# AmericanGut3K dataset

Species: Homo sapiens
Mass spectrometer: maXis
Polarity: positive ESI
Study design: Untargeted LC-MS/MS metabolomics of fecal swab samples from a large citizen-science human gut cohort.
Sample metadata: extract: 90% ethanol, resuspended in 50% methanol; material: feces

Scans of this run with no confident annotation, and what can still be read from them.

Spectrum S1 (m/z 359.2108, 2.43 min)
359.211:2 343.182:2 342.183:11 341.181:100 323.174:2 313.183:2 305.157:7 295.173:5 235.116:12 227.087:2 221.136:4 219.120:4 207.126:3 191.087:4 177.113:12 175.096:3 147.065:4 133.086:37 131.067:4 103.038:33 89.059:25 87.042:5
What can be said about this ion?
Likely magnesium adduct ion: MgC17H35O4S+. (p = 0.81)

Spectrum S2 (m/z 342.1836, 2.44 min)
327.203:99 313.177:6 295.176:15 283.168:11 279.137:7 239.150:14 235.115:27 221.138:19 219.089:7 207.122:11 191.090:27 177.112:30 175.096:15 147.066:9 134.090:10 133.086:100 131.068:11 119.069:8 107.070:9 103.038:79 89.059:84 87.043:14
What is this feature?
Likely magnesium adduct ion: MgC18H28N3S+. (p = 0.64)

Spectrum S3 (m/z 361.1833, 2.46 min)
361.184:100[C16H26N4NaO4+ precursor] 359.095:5 344.974:6 341.139:6 326.040:4 321.071:6 309.261:6 305.156:10 305.106:10 304.151:11[C15H23NNaO4+ (CH3N3 lost)] 303.143:63 297.838:7 287.095:4 255.021:5 238.907:4 227.177:4 201.976:4 192.029:5[C9H6NO4+ (C7H20N3Na lost)] 133.088:5 130.084:8 114.056:4 81.070:6[C6H9+]
Annotation?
Likely Torbafylline, CCOCn1cnc2c1c(=O)n(CCCCC(C)(C)O)c(=O)n2C (C16H26N4O4, [M+Na]+). (p = 0.83).
Possible structures for C16H26N4O4 [M+Na]+ (probability): Torbafylline, CCOCn1cnc2c1c(=O)n(CCCCC(C)(C)O)c(=O)n2C 83% | something else 17%

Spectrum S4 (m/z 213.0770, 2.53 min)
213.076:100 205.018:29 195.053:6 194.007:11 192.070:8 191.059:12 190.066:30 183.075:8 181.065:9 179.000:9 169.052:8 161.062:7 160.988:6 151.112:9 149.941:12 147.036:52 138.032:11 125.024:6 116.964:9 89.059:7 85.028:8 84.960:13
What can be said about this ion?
Fragments with one fitting formula: 125.024 C6H5O3+, 89.059 C4H9O2+, 85.028 C4H5O2+.

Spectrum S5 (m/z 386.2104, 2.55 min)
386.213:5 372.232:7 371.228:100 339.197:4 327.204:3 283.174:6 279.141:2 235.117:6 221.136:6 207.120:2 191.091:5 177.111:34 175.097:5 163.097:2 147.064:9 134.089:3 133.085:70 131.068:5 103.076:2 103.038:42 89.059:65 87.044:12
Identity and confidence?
Likely magnesium adduct ion: MgC13H34N2O9+. A better scan would help confirm this. (p = 0.73)

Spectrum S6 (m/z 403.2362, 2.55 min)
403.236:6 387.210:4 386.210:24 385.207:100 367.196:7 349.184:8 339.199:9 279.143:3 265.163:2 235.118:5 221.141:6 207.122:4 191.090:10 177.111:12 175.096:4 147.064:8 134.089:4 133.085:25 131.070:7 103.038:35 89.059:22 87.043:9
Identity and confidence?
Likely magnesium adduct ion: MgC14H36N4O6Na+. (p = 0.73)

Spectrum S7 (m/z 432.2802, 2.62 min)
432.281:34[C18H42NO10+ precursor] 417.259:2 416.257:18 415.253:100[C18H39O10+ (NH3 lost)] 371.228:3 327.199:3 265.164:3 221.137:4 177.111:19[C8H17O4+ (piece *CCOCCOCCOCCO)] 133.085:35[C6H13O3+ (piece *CCOCCOCCO)] 89.059:28[C4H9O2+ (piece *CCOCCO)]
Identity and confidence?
Likely Nonaethylene glycol, OCCOCCOCCOCCOCCOCCOCCOCCOCCO (C18H38O10, [M+NH4]+). Class: Organooxygen compounds. (p = 0.87).
Possible structures for C18H38O10 [M+NH4]+ (probability): Nonaethylene glycol, OCCOCCOCCOCCOCCOCCOCCOCCOCCO 87% | something else 13%

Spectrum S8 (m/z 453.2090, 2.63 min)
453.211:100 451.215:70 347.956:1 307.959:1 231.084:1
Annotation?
Composition C18H38KO10+; not identified further. Another ion of the same compound would help confirm this.

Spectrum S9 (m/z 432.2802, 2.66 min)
432.279:35[C18H42NO10+ precursor] 417.258:3 416.257:17 415.253:100[C18H39O10+ (NH3 lost)] 371.225:4 327.199:3 265.164:2 227.104:2 221.137:6[C10H21O5+ (piece *CCOCCOCCOCCOCCO)] 177.112:18[C8H17O4+ (piece *CCOCCOCCOCCO)] 134.088:2 133.085:31[C6H13O3+ (piece *CCOCCOCCO)] 89.059:26[C4H9O2+ (piece *CCOCCO)]
Which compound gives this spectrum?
Likely Nonaethylene glycol, OCCOCCOCCOCCOCCOCCOCCOCCOCCO (C18H38O10, [M+NH4]+). Class: Organooxygen compounds. (p = 0.87).
Possible structures for C18H38O10 [M+NH4]+ (probability): Nonaethylene glycol, OCCOCCOCCOCCOCCOCCOCCOCCOCCO 87% | something else 13%

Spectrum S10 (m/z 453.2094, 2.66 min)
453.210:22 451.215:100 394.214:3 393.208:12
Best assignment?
Composition C18H38KO10+; not identified further. Another ion of the same compound would help confirm this. Much of the strong signal is not assigned to this ion.

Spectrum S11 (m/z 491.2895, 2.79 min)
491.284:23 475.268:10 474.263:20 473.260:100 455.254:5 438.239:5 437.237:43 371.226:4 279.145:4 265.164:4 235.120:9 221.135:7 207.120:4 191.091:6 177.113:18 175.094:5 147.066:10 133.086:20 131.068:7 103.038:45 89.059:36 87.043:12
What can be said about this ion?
Tentative composition C28H44O5P+. This spectrum alone may not be enough to confirm it.

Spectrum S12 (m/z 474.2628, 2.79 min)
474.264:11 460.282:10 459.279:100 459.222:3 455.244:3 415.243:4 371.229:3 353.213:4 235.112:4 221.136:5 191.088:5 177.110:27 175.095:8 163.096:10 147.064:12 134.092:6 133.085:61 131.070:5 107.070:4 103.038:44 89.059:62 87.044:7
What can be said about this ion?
Fragments with one fitting formula: 103.038 C4H7O3+, 89.059 C4H9O2+, 87.044 C4H7O2+.

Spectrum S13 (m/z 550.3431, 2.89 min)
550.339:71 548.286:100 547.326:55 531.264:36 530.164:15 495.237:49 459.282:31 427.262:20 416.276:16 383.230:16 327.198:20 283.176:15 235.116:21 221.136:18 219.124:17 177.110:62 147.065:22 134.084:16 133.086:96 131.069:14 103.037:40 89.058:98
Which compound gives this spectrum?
Tentative composition C23H52NO13+. A better scan would help confirm this.

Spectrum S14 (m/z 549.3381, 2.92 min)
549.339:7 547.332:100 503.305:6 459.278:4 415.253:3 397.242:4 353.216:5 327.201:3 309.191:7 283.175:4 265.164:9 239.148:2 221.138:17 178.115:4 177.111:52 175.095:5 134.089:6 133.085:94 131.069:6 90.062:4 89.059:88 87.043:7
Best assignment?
Fragments with one fitting formula: 89.059 C4H9O2+, 87.043 C4H7O2+.

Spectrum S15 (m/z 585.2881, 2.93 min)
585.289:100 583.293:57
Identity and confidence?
Tentative composition C24H50KO13+. A better scan would help confirm this.

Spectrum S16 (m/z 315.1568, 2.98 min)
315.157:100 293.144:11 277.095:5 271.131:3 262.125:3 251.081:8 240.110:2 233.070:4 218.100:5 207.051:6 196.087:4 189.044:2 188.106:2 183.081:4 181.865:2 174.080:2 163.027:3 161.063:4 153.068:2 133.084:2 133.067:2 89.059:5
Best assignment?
Tentative composition C19H23O4+. A better scan would help confirm this.

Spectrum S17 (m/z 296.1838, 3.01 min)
221.142:4 188.913:4 186.117:5 177.112:44 168.109:15 164.107:4[C10H14NO+ (C6H12O3 lost)] 156.109:3 155.098:24 146.093:5 141.127:5[C9H17O+ (C7H9NO3 lost)] 134.086:8 133.085:66 132.070:4 131.068:4 124.080:24 120.077:4 117.089:5 107.077:5 102.067:31 90.057:5 89.058:100 80.053:29
Best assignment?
Tentative composition C16H26NO4+. A better scan would help confirm this. (p = 0.57)

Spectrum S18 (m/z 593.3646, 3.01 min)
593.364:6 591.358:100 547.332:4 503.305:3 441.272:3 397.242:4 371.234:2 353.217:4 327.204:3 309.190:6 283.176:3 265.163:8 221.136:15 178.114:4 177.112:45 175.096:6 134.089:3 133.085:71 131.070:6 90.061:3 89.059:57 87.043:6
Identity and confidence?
Fragments with one fitting formula: 89.059 C4H9O2+, 87.043 C4H7O2+.

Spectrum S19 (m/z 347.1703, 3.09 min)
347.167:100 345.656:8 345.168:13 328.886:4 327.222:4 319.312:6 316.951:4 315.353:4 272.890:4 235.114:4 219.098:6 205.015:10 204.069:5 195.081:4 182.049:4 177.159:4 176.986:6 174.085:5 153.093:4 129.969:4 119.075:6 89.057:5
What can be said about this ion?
Tentative composition C16H27O8+. A better scan would help confirm this.

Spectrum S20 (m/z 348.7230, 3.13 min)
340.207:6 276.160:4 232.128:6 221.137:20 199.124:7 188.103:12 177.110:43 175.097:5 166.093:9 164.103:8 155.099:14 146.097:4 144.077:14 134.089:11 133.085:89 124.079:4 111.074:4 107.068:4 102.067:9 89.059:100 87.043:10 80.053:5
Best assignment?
Fragments with one fitting formula: 89.059 C4H9O2+, 87.043 C4H7O2+.

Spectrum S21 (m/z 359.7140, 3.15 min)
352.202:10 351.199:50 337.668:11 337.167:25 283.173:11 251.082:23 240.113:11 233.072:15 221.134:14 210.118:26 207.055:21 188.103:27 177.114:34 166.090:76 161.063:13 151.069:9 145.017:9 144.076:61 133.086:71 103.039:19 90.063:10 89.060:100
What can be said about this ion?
Fragments with one fitting formula: 144.076 C5H10N3O2+, 103.039 C4H7O3+, 89.060 C4H9O2+.

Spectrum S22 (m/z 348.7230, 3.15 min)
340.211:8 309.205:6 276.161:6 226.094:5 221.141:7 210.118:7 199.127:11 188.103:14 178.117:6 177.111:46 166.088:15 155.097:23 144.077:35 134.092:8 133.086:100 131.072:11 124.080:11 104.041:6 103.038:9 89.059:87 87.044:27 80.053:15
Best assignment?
Fragments with one fitting formula: 103.038 C4H7O3+, 89.059 C4H9O2+, 87.044 C4H7O2+.
